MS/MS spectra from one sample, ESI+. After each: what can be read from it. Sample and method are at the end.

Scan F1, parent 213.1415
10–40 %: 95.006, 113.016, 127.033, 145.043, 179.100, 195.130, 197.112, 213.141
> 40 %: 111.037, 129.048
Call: Losses from the precursor: H2O to 195.130. No formula scored well. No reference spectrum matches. Eluted at 270 s.

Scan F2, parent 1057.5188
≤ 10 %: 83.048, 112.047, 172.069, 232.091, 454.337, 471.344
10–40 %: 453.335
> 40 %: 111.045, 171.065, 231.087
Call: Likely formula C52H80O22 ([M+H]+, ion C52H81O22+). Eluted at 329 s.
Peak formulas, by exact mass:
  453.335: C30H45O3+
  231.087: C10H15O6+
  171.065: C8H11O4+
  111.045: C6H7O2+
  83.048: C5H7O+

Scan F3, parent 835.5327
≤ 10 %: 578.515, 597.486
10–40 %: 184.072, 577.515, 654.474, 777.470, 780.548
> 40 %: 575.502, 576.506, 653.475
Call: A weak lead: PI 34:2, C43H79O13P, [M+H]+. Eluted at 480 s.
Peak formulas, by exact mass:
  654.474: C41H67O4P+•
  597.486: C32H70O7P+
  575.502: C37H67O4+
  184.072: C9H12O4+•

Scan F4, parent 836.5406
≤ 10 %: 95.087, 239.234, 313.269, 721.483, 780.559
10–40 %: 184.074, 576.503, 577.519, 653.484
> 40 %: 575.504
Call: A weak lead: PI 34:2, C43H79O13P, [M+H]+. What was isolated is the M+1 isotope of that ion. Eluted at 481 s.

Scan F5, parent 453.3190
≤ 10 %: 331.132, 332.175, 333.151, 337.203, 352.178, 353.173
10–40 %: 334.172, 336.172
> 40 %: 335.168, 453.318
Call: The ion is C24H46NaO6+. Another ion of the same compound would help confirm this. Eluted at 493 s.

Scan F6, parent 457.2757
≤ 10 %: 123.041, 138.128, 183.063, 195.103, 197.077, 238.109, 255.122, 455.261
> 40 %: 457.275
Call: Best ion formula, uncertain: C22H42NaO8+. This scan alone may not settle the call. Eluted at 626 s.

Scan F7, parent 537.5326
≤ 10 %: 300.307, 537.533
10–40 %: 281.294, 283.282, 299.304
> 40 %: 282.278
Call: Tentatively N-[2-(hexadecanoylamino)ethyl]hexadecanamide, CCCCCCCCCCCCCCCC(=O)NCCNC(=O)CCCCCCCCCCCCCCC or a related isomer (C34H68N2O2, [M+H]+). Class: Fatty Acyls. Eluted at 727 s.
Peak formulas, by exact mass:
  537.533: precursor
  282.278: C18H36NO+
  281.294: C18H37N2+
Possible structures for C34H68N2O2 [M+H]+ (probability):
  N-[2-(hexadecanoylamino)ethyl]hexadecanamide, CCCCCCCCCCCCCCCC(=O)NCCNC(=O)CCCCCCCCCCCCCCC (68%)
  none of these (32%)

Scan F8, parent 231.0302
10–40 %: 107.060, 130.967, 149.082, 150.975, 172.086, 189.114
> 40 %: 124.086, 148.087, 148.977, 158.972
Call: No formula scored well. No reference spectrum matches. Eluted at 791 s.

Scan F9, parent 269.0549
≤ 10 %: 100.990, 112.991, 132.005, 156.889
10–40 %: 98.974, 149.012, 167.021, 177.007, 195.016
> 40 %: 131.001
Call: Likely metal adduct ion. Eluted at 820 s.

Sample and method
Source given for the study: food metagenome
Instrument: maXis
Sample: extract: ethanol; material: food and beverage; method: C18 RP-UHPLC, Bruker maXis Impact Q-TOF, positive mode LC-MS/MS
Project: Global Foodomics dataset 3500
Tags: food
MassIVE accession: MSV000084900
